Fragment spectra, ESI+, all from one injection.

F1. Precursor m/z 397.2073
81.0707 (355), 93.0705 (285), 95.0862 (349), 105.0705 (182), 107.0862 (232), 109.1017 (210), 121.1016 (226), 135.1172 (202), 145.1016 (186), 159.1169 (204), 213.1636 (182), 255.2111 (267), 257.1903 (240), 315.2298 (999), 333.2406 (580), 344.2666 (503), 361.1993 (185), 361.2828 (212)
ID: By mass alone: 159.1169 C12H15+, 145.1016 C11H13+, 135.1172 C10H15+, 121.1016 C9H13+, 109.1017 C8H13+, 107.0862 C8H11+, 105.0705 C8H9+, 95.0862 C7H11+, 93.0705 C7H9+, 81.0707 C6H9+. Eluted at 479 s.

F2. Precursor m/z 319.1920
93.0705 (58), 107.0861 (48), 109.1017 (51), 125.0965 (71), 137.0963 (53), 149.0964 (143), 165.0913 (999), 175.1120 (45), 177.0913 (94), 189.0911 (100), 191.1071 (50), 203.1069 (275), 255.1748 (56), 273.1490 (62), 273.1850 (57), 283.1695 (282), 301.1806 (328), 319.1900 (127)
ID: Likely formula C19H26O4 ([M+H]+, ion C19H27O4+). (p = 0.85). Eluted at 437 s.
Structure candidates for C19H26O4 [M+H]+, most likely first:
0.12 Cc1c(C)c2c(c(C)c1O)C=CC(C)(CCCC(C)C(=O)O)O2 (in silico)
0.88 not listed
Assigned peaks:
m/z 93.0705 C7H9+
m/z 107.0861 C8H11+
m/z 109.1017 C8H13+
m/z 125.0965 C8H13O+
m/z 137.0963 C9H13O+
m/z 149.0964 C10H13O+
m/z 165.0913 C10H13O2+
m/z 175.1120 C12H15O+
m/z 177.0913 C11H13O2+
m/z 189.0911 C12H13O2+
m/z 191.1071 C12H15O2+
m/z 203.1069 C13H15O2+
m/z 255.1748 C18H23O+ (loss of CH2O2 + H2O)
m/z 273.1490 C17H21O3+ (loss of C2H6O)
m/z 273.1850 C18H25O2+ (loss of CH2O2)
m/z 283.1695 C19H23O2+ (loss of 2 H2O)
m/z 301.1806 C19H25O3+ (loss of H2O)
m/z 319.1900 C19H27O4+ precursor

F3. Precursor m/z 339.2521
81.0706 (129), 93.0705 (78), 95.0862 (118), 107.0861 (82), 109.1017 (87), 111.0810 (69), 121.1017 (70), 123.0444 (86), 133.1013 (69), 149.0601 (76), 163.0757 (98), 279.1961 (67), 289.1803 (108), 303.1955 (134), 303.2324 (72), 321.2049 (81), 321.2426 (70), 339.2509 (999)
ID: Neutral losses: H2O to 321.2426, 2 H2O to 303.2324. By mass alone: 133.1013 C10H13+, 123.0444 C7H7O2+, 121.1017 C9H13+, 111.0810 C7H11O+, 109.1017 C8H13+, 107.0861 C8H11+, 95.0862 C7H11+, 93.0705 C7H9+, 81.0706 C6H9+. Eluted at 433 s.

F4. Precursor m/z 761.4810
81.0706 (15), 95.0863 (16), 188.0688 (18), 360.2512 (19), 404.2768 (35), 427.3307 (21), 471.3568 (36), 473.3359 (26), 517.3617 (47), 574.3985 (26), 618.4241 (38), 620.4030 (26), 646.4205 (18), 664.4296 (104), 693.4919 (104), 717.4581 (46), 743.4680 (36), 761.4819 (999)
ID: Likely formula C42H66N4O7 ([M+Na]+, ion C42H66N4NaO7+). This ion alone may not settle the call. (p = 0.82). Eluted at 606 s.
Assigned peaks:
m/z 81.0706 C6H9+
m/z 95.0863 C7H11+
m/z 188.0688 C9H11NNaO2+
m/z 574.3985 C34H53N3NaO3+
m/z 618.4241 C36H57N3NaO4+
m/z 620.4030 C35H55N3NaO5+
m/z 664.4296 C37H59N3NaO6+ (loss of C5H7NO)
m/z 761.4819 C42H66N4NaO7+ precursor

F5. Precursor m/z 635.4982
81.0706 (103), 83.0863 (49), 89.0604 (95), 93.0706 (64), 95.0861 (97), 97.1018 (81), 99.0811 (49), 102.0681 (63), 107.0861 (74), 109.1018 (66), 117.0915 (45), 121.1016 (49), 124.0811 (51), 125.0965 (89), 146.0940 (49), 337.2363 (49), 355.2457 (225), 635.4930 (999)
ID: By mass alone: 125.0965 C8H13O+, 121.1016 C9H13+, 117.0915 C6H13O2+, 109.1018 C8H13+, 107.0861 C8H11+, 99.0811 C6H11O+, 97.1018 C7H13+, 95.0861 C7H11+, 93.0706 C7H9+, 89.0604 C4H9O2+, 83.0863 C6H11+, 81.0706 C6H9+. Eluted at 627 s.

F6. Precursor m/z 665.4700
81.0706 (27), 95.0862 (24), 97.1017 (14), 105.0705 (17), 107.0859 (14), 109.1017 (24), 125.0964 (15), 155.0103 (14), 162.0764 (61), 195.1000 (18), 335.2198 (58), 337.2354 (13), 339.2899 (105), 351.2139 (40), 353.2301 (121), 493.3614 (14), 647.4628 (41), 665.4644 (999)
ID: Neutral losses: H2O to 647.4628. By mass alone: 109.1017 C8H13+, 107.0859 C8H11+, 105.0705 C8H9+, 97.1017 C7H13+, 95.0862 C7H11+, 81.0706 C6H9+. Ranked ion formulas (unconfirmed): C32H65N4O10+ 0.16. Eluted at 548 s.

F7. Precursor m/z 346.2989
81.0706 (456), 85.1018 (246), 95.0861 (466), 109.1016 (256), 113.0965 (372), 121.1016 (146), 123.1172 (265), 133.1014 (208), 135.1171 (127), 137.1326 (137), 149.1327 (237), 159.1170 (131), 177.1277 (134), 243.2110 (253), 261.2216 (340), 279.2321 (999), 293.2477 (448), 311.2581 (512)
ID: By mass alone: 137.1326 C10H17+, 135.1171 C10H15+, 133.1014 C10H13+, 123.1172 C9H15+, 121.1016 C9H13+, 113.0965 C7H13O+, 109.1016 C8H13+, 95.0861 C7H11+, 85.1018 C6H13+, 81.0706 C6H9+. Eluted at 584 s.

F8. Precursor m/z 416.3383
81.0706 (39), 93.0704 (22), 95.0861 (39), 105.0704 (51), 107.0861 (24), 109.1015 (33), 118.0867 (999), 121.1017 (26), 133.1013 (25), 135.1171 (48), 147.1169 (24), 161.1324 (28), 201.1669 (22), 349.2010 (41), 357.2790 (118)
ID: Ranked ion formulas (unconfirmed): C23H46NO5+ 0.56. Under C23H46NO5+: fragment formulas: 135.1171 C10H15+, 118.0867 C5H12NO2+, 105.0704 C8H9+. Eluted at 461 s.

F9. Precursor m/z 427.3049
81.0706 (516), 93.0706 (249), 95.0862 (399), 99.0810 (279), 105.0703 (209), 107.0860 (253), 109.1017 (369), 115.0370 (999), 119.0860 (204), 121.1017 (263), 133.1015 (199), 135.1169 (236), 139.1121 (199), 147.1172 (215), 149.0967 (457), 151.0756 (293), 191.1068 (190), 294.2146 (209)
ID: By mass alone: 149.0967 C10H13O+, 147.1172 C11H15+, 139.1121 C9H15O+, 135.1169 C10H15+, 133.1015 C10H13+, 121.1017 C9H13+, 119.0860 C9H11+, 109.1017 C8H13+, 107.0860 C8H11+, 105.0703 C8H9+, 99.0810 C6H11O+, 95.0862 C7H11+, 93.0706 C7H9+, 81.0706 C6H9+. Eluted at 557 s.

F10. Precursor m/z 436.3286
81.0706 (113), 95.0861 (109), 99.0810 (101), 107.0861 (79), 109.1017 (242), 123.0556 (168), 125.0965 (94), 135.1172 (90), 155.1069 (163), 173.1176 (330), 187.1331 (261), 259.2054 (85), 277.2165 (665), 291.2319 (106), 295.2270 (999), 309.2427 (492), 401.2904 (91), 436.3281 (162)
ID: By mass alone: 135.1172 C10H15+, 125.0965 C8H13O+, 123.0556 C6H7N2O+, 109.1017 C8H13+, 107.0861 C8H11+, 99.0810 C6H11O+, 95.0861 C7H11+, 81.0706 C6H9+. Ranked ion formulas (unconfirmed): C23H42N5O3+ 0.33. Eluted at 468 s.

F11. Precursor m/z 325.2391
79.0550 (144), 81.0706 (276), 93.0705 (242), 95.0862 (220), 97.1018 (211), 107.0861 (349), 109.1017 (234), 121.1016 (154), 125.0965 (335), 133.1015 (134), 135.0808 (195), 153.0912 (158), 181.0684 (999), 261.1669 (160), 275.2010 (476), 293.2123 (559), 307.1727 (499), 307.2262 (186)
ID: Likely formula C19H32O4 ([M+H]+, ion C19H33O4+). (p = 0.93). Eluted at 576 s.
Assigned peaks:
m/z 79.0550 C6H7+
m/z 81.0706 C6H9+
m/z 93.0705 C7H9+
m/z 95.0862 C7H11+
m/z 97.1018 C7H13+
m/z 107.0861 C8H11+
m/z 109.1017 C8H13+
m/z 121.1016 C9H13+
m/z 125.0965 C8H13O+
m/z 133.1015 C10H13+
m/z 135.0808 C9H11O+
m/z 153.0912 C9H13O2+
m/z 275.2010 C18H27O2+ (loss of CH6O2)
m/z 293.2123 C18H29O3+ (loss of CH4O)
m/z 307.2262 C19H31O3+ (loss of H2O)

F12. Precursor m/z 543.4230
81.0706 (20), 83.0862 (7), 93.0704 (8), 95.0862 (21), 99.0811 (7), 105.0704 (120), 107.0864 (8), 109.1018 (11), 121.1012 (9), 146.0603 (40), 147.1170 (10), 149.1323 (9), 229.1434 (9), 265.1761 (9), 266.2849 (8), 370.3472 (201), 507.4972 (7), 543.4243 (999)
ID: By mass alone: 109.1018 C8H13+, 105.0704 C8H9+, 95.0862 C7H11+, 81.0706 C6H9+. Eluted at 648 s.

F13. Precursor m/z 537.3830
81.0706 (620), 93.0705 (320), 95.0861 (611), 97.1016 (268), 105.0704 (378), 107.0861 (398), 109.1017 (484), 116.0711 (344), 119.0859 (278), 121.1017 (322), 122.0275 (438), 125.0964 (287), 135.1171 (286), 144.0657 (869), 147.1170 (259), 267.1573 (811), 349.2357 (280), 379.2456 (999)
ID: By mass alone: 147.1170 C11H15+, 144.0657 C6H10NO3+, 135.1171 C10H15+, 125.0964 C8H13O+, 121.1017 C9H13+, 119.0859 C9H11+, 116.0711 C5H10NO2+, 109.1017 C8H13+, 107.0861 C8H11+, 105.0704 C8H9+, 97.1016 C7H13+, 95.0861 C7H11+, 93.0705 C7H9+, 81.0706 C6H9+. Eluted at 591 s.

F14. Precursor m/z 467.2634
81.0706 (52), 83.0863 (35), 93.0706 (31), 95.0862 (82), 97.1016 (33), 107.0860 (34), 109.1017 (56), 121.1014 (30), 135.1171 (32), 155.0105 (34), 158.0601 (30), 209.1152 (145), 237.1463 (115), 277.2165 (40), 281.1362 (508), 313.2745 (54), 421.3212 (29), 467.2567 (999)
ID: By mass alone: 135.1171 C10H15+, 121.1014 C9H13+, 109.1017 C8H13+, 107.0860 C8H11+, 97.1016 C7H13+, 95.0862 C7H11+, 93.0706 C7H9+, 83.0863 C6H11+, 81.0706 C6H9+. Eluted at 561 s.

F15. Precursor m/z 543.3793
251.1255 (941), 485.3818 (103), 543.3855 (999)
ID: Ranked ion formulas (unconfirmed): C28H57NaO6P+ 0.30. Eluted at 638 s.

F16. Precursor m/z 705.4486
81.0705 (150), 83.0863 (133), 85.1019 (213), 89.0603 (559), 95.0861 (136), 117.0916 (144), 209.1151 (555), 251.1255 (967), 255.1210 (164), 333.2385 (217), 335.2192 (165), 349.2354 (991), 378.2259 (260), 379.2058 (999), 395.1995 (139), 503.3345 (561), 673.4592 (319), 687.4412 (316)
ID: Neutral losses: H2O to 687.4412. By mass alone: 117.0916 C6H13O2+, 95.0861 C7H11+, 89.0603 C4H9O2+, 85.1019 C6H13+, 83.0863 C6H11+, 81.0705 C6H9+. Eluted at 630 s.

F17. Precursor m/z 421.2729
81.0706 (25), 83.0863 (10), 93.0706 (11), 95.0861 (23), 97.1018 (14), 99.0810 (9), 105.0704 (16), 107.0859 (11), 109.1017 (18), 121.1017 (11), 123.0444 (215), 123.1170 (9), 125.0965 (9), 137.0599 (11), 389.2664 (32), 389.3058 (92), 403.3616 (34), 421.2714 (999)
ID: By mass alone: 123.0444 C7H7O2+, 121.1017 C9H13+, 109.1017 C8H13+, 107.0859 C8H11+, 105.0704 C8H9+, 97.1018 C7H13+, 95.0861 C7H11+, 93.0706 C7H9+, 81.0706 C6H9+. Eluted at 630 s.

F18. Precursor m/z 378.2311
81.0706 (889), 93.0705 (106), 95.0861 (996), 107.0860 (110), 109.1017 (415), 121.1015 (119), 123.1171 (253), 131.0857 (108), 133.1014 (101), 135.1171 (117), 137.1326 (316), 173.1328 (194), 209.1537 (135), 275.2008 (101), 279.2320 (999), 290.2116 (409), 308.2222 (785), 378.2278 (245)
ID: Ion formula probably C18H36NO5S+. (p = 0.81). Eluted at 449 s.
Assigned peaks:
m/z 81.0706 C6H9+
m/z 93.0705 C7H9+
m/z 95.0861 C7H11+
m/z 107.0860 C8H11+
m/z 109.1017 C8H13+
m/z 121.1015 C9H13+
m/z 123.1171 C9H15+
m/z 131.0857 C10H11+
m/z 133.1014 C10H13+
m/z 135.1171 C10H15+
m/z 137.1326 C10H17+
m/z 173.1328 C13H17+
m/z 209.1537 C13H21O2+
m/z 275.2008 C18H27O2+
m/z 279.2320 C18H31O2+ (loss of H5NO3S)
m/z 290.2116 C18H28NO2+ (loss of H8O3S)
m/z 308.2222 C18H30NO3+ (loss of H6O2S)
m/z 378.2278 C18H36NO5S+ precursor

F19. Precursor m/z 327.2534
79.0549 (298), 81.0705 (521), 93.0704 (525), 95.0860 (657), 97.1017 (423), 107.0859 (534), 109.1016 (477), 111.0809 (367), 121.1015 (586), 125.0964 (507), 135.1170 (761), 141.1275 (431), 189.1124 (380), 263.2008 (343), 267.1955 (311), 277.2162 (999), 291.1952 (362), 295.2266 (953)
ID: Likely formula C19H34O4 ([M+H]+, ion C19H35O4+). (p = 0.82). Eluted at 427 s.
Assigned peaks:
m/z 79.0549 C6H7+
m/z 81.0705 C6H9+
m/z 93.0704 C7H9+
m/z 95.0860 C7H11+
m/z 97.1017 C7H13+
m/z 107.0859 C8H11+
m/z 109.1016 C8H13+
m/z 111.0809 C7H11O+
m/z 121.1015 C9H13+
m/z 125.0964 C8H13O+
m/z 135.1170 C10H15+
m/z 141.1275 C9H17O+
m/z 189.1124 C9H17O4+
m/z 263.2008 C17H27O2+ (loss of C2H8O2)
m/z 267.1955 C16H27O3+ (loss of C3H8O)
m/z 277.2162 C18H29O2+ (loss of CH6O2)
m/z 295.2266 C18H31O3+ (loss of CH4O)

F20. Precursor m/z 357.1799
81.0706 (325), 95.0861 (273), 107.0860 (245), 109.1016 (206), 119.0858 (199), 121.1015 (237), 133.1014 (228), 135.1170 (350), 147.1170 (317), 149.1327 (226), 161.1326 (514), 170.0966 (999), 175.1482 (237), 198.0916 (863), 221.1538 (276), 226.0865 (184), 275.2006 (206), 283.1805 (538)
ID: Neutral losses: C2H2O3 to 283.1805. By mass alone: 170.0966 C12H12N+, 161.1326 C12H17+, 149.1327 C11H17+, 147.1170 C11H15+, 135.1170 C10H15+, 133.1014 C10H13+, 121.1015 C9H13+, 119.0858 C9H11+, 109.1016 C8H13+, 107.0860 C8H11+, 95.0861 C7H11+, 81.0706 C6H9+. Ranked ion formulas (unconfirmed): C20H25N2O4+ 0.17. Eluted at 446 s.

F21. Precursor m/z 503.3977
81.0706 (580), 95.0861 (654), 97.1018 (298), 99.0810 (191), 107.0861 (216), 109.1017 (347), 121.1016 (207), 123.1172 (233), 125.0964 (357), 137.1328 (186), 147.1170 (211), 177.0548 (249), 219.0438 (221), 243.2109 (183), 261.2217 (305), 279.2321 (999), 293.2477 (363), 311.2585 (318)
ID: By mass alone: 147.1170 C11H15+, 137.1328 C10H17+, 125.0964 C8H13O+, 123.1172 C9H15+, 121.1016 C9H13+, 109.1017 C8H13+, 107.0861 C8H11+, 99.0810 C6H11O+, 97.1018 C7H13+, 95.0861 C7H11+, 81.0706 C6H9+. Eluted at 596 s.

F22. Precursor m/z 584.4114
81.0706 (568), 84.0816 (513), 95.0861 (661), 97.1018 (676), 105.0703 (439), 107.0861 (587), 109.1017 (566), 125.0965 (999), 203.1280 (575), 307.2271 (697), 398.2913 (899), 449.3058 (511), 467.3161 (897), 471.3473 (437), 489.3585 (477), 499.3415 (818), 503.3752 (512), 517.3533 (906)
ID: By mass alone: 125.0965 C8H13O+, 109.1017 C8H13+, 107.0861 C8H11+, 105.0703 C8H9+, 97.1018 C7H13+, 95.0861 C7H11+, 84.0816 C5H10N+, 81.0706 C6H9+. Eluted at 596 s.

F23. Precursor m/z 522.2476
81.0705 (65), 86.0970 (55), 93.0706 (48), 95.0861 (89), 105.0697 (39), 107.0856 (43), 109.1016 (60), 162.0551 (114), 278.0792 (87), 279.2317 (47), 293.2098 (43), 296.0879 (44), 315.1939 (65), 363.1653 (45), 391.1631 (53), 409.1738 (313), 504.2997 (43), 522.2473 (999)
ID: By mass alone: 109.1016 C8H13+, 107.0856 C8H11+, 105.0697 C8H9+, 95.0861 C7H11+, 93.0706 C7H9+, 86.0970 C5H12N+, 81.0705 C6H9+. Eluted at 444 s.

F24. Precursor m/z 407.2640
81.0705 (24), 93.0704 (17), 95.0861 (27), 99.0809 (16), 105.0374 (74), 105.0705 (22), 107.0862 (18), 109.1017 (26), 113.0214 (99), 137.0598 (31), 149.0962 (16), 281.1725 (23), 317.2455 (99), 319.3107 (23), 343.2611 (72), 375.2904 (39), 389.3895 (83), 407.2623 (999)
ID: By mass alone: 109.1017 C8H13+, 107.0862 C8H11+, 105.0705 C8H9+, 99.0809 C6H11O+, 95.0861 C7H11+, 93.0704 C7H9+, 81.0705 C6H9+. Eluted at 614 s.

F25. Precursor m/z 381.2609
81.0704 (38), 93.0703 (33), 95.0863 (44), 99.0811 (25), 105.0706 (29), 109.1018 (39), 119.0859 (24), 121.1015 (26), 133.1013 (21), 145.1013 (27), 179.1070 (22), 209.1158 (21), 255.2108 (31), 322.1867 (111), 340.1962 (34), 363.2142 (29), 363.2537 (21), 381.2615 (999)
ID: Ion formula probably C20H38NaO5+. This ion alone may not settle the call. (p = 0.78). Eluted at 530 s.
Assigned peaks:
m/z 81.0704 C6H9+
m/z 93.0703 C7H9+
m/z 95.0863 C7H11+
m/z 99.0811 C6H11O+
m/z 105.0706 C8H9+
m/z 109.1018 C8H13+
m/z 119.0859 C9H11+
m/z 121.1015 C9H13+
m/z 133.1013 C10H13+
m/z 145.1013 C11H13+
m/z 179.1070 C11H15O2+
m/z 209.1158 C10H18NaO3+
m/z 255.2108 C19H27+
m/z 381.2615 C20H38NaO5+ precursor

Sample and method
Species: Mus musculus
Mass spectrometer: Q Exactive
Study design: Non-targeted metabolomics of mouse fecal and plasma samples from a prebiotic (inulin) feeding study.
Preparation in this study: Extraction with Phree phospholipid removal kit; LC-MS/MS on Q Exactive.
Extract: Phree phospholipid removal kit
Treatment: inulin prebiotic
Material: feces
Dataset: Plasma and Fecal Samples
Keywords: metabolomics, plasma
